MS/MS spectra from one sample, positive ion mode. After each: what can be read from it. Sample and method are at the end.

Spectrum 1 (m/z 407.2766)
strong (>30%): 407.2769 [precursor]
medium (5-30%): 195.0997 [C9H16NaO3+] 235.1670 [C13H24NaO2+]
weak (<5%): 57.0709 [C4H9+] 71.0866 [C5H11+] 81.0706 89.0605 93.0706 95.0864 101.0603 105.0706 [C8H9+] 107.0861 [C8H11+] 109.1017 121.1015 127.0374 163.0752 [C10H11O2+] 184.0737 186.2228 196.1033 309.1462 405.2628
Interpretation: Ion formula probably C22H40NaO5+. Confidence 0.51. RT 877 s.

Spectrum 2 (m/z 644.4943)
strong (>30%): 89.0606 [C4H9O2+] 133.0864 [C6H13O3+]
medium (5-30%): 87.0449 [C4H7O2+] 100.1130 177.1127 [C8H17O4+] 556.3396
weak (<5%): 57.0709 59.0502 71.0864 [C5H11+] 73.0657 85.1018 90.0639 101.0603 107.0706 115.0758 117.0916 131.0702 134.0896 164.1068 407.1707 527.2256 557.3440
Interpretation: C32H70NO11+; most likely C32H66O11 as [M+NH4]+. No structure assigned. Confidence 0.85. RT 873 s.
Possible structures for C32H66O11 [M+NH4]+ (probability): CCCCCCCCCCCCOCCOCCOCCOCCOCCOCCOCCOCCOCCOCCO, p=0.37 | CC(C)CC(C)CC(CC(C)C)OCCOCCOCCOCCOCCOCCOCCOCCOCCOCCO, p=0.06 | CCCCCCCCCCC(C)OCCOCCOCCOCCOCCOCCOCCOCCOCCOCCO (in silico), p=0.04 | not listed, p=0.53

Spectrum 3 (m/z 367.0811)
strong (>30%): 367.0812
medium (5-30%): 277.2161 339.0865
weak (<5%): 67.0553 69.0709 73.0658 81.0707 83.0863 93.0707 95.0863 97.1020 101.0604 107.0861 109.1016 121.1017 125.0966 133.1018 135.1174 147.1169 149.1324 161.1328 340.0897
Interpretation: Ion formula probably C20H15O7+. This scan alone may not settle the call. RT 876 s.

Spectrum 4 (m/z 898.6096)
strong (>30%): 87.0449 [C4H7O2+] 89.0606 [C4H9O2+] 133.0864 [C6H13O3+]
medium (5-30%): 71.0865 [C5H11+] 85.1019 [C6H13+] 105.0706 [C8H9+] 117.0551 [C5H9O3+] 121.0650 [C8H9O+] 131.0706 [C6H11O3+] 135.0811 [C9H11O+] 173.0961 [C12H13O+] 177.1120 [C8H17O4+] 247.2062 [C17H27O+] 291.2327 [C19H31O2+] 325.1788 405.0588 407.2764 [C31H35+]
weak (<5%): 73.0658 [C4H9O+] 147.0801 149.0958 209.1176 [C12H17O3+] 227.0833
Interpretation: [M+NH4]+ of C45H84O16; a weak lead is CCCCCCCCCc1ccc(OCCOCCOCCOCCOCCOCCOCCOCCOCCOCCOCCOCCOCCOCCOCCO)cc1 or something close to it. Class: Phenol ethers. Confidence 0.52. RT 876 s.
Possible structures for C45H84O16 [M+NH4]+ (probability): CCCCCCCCCc1ccc(OCCOCCOCCOCCOCCOCCOCCOCCOCCOCCOCCOCCOCCOCCOCCO)cc1, p=0.38 | CCCCCCCCCc1ccccc1OCCOCCOCCOCCOCCOCCOCCOCCOCCOCCOCCOCCOCCOCCOCCO, p=0.06 | CCC(C)CCC(CC)c1ccc(OCCOCCOCCOCCOCCOCCOCCOCCOCCOCCOCCOCCOCCOCCOCCO)cc1, p=0.04 | CCCCCCC(C)(C)c1ccc(OCCOCCOCCOCCOCCOCCOCCOCCOCCOCCOCCOCCOCCOCCOCCO)cc1, p=0.04 | CCCCCC(C)(CC)c1ccc(OCCOCCOCCOCCOCCOCCOCCOCCOCCOCCOCCOCCOCCOCCOCCO)cc1, p=0.03 | not listed, p=0.45

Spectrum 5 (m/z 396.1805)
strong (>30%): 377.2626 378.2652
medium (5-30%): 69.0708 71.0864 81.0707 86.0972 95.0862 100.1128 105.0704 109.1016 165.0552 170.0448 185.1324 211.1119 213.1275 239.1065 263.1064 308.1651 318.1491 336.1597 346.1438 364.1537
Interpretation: Ion formula probably C23H26NO5+. RT 879 s.

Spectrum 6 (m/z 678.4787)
strong (>30%): 71.0866 [C5H11+] 89.0606 [C4H9O2+] 133.0864 [C6H13O3+]
medium (5-30%): 57.0709 [C4H9+] 73.0293 [C3H5O2+] 87.0449 [C4H7O2+] 100.1128 101.0603 [C5H9O2+] 115.0759 [C6H11O2+] 121.0651 [C8H9O+] 135.0813 [C9H11O+] 227.0824 247.2056 [C17H27O+] 291.2315
weak (<5%): 59.0502 [C3H7O+] 73.0657 [C4H9O+] 85.1023 [C6H13+] 90.0924 131.0710 [C6H11O3+] 147.0803 [C10H11O+] 184.0735 313.2756 [C19H37O3+]
Interpretation: [M+NH4]+ of C35H64O11; a weak lead is CC(C)CCCCCCc1ccc(OCCOCCOCCOCCOCCOCCOCCOCCOCCOCCO)cc1 or something close to it. Class: Phenol ethers. Confidence 0.52. RT 876 s.
Possible structures for C35H64O11 [M+NH4]+ (probability): CCCCCCCCCc1ccc(OCCOCCOCCOCCOCCOCCOCCOCCOCCOCCO)cc1, p=0.29 | CCCCCCC(C)(C)c1ccc(OCCOCCOCCOCCOCCOCCOCCOCCOCCOCCO)cc1, p=0.14 | CC(C)C(C)CC(C)(C)c1ccc(OCCOCCOCCOCCOCCOCCOCCOCCOCCOCCO)cc1, p=0.06 | CC(C)CCCCCCc1ccc(OCCOCCOCCOCCOCCOCCOCCOCCOCCOCCO)cc1, p=0.03 | not listed, p=0.48

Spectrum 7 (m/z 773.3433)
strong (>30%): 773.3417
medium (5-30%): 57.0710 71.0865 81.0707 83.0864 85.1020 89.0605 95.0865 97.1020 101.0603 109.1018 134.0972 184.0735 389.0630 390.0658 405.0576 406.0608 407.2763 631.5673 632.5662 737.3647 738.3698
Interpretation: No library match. No confident formula. Small ions: 134.0972 C9H12N+, 109.1018 C8H13+, 101.0603 C5H9O2+, 97.1020 C7H13+, 95.0865 C7H11+, 89.0605 C4H9O2+, 85.1020 C6H13+, 83.0864 C6H11+, 81.0707 C6H9+, 71.0865 C5H11+. Commonly read as 89.0605 (polyethylene glycol unit), though other structures fit. RT 879 s.

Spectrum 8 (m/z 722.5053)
strong (>30%): 71.0866 [C5H11+] 87.0449 [C4H7O2+] 89.0606 [C4H9O2+] 133.0864 [C6H13O3+] 337.0709
medium (5-30%): 57.0710 [C4H9+] 59.0503 [C3H7O+] 81.0708 [C6H9+] 83.0863 [C6H11+] 85.1021 [C6H13+] 95.0865 [C7H11+] 109.1017 [C8H13+] 121.0652 [C8H9O+] 147.0807 [C10H11O+] 165.0905 177.1129 [C8H17O4+] 247.2058 [C17H27O+] 291.2323 [C19H31O2+] 338.0750 391.0804 579.5363 580.5376
Interpretation: [M+NH4]+ of C37H68O12; a weak lead is CCCCCCCCCc1ccc(OCCOCCOCCOCCOCCOCCOCCOCCOCCOCCOCCO)cc1 or something close to it. Confidence 0.52. RT 877 s.
Possible structures for C37H68O12 [M+NH4]+ (probability): CCCCCCCCCc1ccc(OCCOCCOCCOCCOCCOCCOCCOCCOCCOCCOCCO)cc1, p=0.37 | CCCCCCC(C)(C)c1ccc(OCCOCCOCCOCCOCCOCCOCCOCCOCCOCCOCCO)cc1, p=0.11 | CCC(C)CCC(CC)c1ccc(OCCOCCOCCOCCOCCOCCOCCOCCOCCOCCOCCO)cc1, p=0.06 | not listed, p=0.46

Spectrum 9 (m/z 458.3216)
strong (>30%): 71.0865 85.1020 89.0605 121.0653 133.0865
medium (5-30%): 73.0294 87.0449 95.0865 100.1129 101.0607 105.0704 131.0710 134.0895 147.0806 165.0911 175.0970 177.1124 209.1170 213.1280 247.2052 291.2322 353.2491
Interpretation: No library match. Formula candidates: C23H44N3O6+ 0.32. Small ions: 133.0865 C6H13O3+, 131.0710 C6H11O3+, 121.0653 C8H9O+, 105.0704 C8H9+, 101.0607 C5H9O2+, 100.1129 C6H14N+, 95.0865 C7H11+, 89.0605 C4H9O2+, 87.0449 C4H7O2+, 85.1020 C6H13+, 73.0294 C3H5O2+, 71.0865 C5H11+. Commonly read as 133.0865 (polyethylene glycol unit), 89.0605 (polyethylene glycol unit), though other structures fit. RT 876 s.

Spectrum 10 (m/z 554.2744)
strong (>30%): 89.0605 105.0705 [C8H9+] 133.1017 [C10H13+] 355.1541 [C21H23O5+]
medium (5-30%): 57.0710 [C4H9+] 71.0865 [C5H11+] 85.0293 [C4H5O2+] 85.1020 [C6H13+] 87.0449 [C4H7O2+] 100.1128 117.0551 [C5H9O3+] 157.1014 [C12H13+] 159.1171 [C12H15+] 185.1326 [C14H17+] 187.1125 [C13H15O+] 203.1434 [C14H19O+] 211.1123 [C15H15O+] 213.1271 239.1066 [C16H15O2+] 271.1325 317.1168 383.1503 [C22H23O6+]
Interpretation: Ion formula probably C31H40NO8+. Confidence 0.65. RT 879 s.

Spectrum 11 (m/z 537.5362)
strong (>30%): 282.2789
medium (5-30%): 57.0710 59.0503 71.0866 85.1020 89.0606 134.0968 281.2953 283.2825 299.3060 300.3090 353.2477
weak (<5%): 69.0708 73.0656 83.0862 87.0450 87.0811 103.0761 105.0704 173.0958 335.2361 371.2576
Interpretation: The ion is C34H69N2O2+. RT 874 s.

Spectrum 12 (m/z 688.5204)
strong (>30%): 89.0606 [C4H9O2+] 133.0864 [C6H13O3+]
medium (5-30%): 57.0709 [C4H9+] 59.0501 [C3H7O+] 71.0865 [C5H11+] 73.0657 [C4H9O+] 85.1019 [C6H13+] 87.0449 [C4H7O2+] 100.1128 177.1127 [C8H17O4+] 549.4857
weak (<5%): 81.0708 83.0861 90.0640 95.0862 [C7H11+] 109.1015 115.0756 [C6H11O2+] 117.0908 121.1014 131.0707 134.0895 135.0807
Interpretation: C34H74NO12+; most likely C34H70O12 as [M+NH4]+. No structure assigned. Confidence 0.84. RT 877 s.
Possible structures for C34H70O12 [M+NH4]+ (probability): CCCCCCCCCCCCOCCOCCOCCOCCOCCOCCOCCOCCOCCOCCOCCO, p=0.36 | CCCCCCCCCCC(C)OCCOCCOCCOCCOCCOCCOCCOCCOCCOCCOCCO (in silico), p=0.04 | not listed, p=0.60

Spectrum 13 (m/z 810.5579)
strong (>30%): 71.0866 [C5H11+] 85.1020 [C6H13+] 86.0608 89.0605 [C4H9O2+] 133.0864 [C6H13O3+]
medium (5-30%): 57.0710 [C4H9+] 73.0656 [C4H9O+] 81.0707 [C6H9+] 87.0448 [C4H7O2+] 95.0862 [C7H11+] 121.0651 [C8H9O+] 135.0806 [C9H11O+] 146.9819 177.1120 [C8H17O4+] 184.0738 [C9H12O4+•] 247.2057 [C17H27O+] 248.2086 264.2684 [C18H34N+] 291.2319 [C19H31O2+] 292.2349 341.3064 [C21H41O3+] 383.0758
Interpretation: Ion formula probably C41H80NO14+. This scan alone may not settle the call. Confidence 0.88. RT 875 s.

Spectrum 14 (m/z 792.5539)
strong (>30%): 57.0710 [C4H9+] 67.0552 [C5H7+] 71.0865 [C5H11+] 81.0708 [C6H9+] 85.1020 [C6H13+] 91.0550 [C7H7+] 93.0708 [C7H9+] 95.0863 [C7H11+] 109.1017 [C8H13+] 184.0737 [C5H15NO4P+] 405.0576 406.0604 633.3156 651.5336
medium (5-30%): 79.0551 [C6H7+] 89.0605 97.1020 [C7H13+] 105.0705 [C8H9+] 119.0861 [C9H11+] 131.0861 [C10H11+] 407.2776 652.5371
Interpretation: The ion is C45H79NO8P+. Confidence 0.97. RT 879 s.

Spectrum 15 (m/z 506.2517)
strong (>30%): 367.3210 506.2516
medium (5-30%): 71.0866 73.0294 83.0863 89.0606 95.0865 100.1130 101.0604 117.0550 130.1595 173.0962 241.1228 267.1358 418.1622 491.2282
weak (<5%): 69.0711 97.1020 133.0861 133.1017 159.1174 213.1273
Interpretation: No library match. No confident formula. Small ions: 159.1174 C12H15+, 133.1017 C10H13+, 130.1595 C8H20N+, 117.0550 C5H9O3+, 101.0604 C5H9O2+, 100.1130 C6H14N+, 97.1020 C7H13+, 95.0865 C7H11+, 89.0606 C4H9O2+, 83.0863 C6H11+, 73.0294 C3H5O2+. Commonly read as 89.0606 (polyethylene glycol unit), though other structures fit. RT 878 s.

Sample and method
Species: Fusarium fujikuroi
Acquired on: Q Exactive
Treatment: conditioned medium of R. solanacearum ΔrmyA mutant (no ralsolamycin)
Material: culture extract
Medium: low-nitrogen ICI medium (6 mM NH4NO3)
Data set: Fusarium
Tags: Co-Culture 10% ICI 100% ICI
Accession: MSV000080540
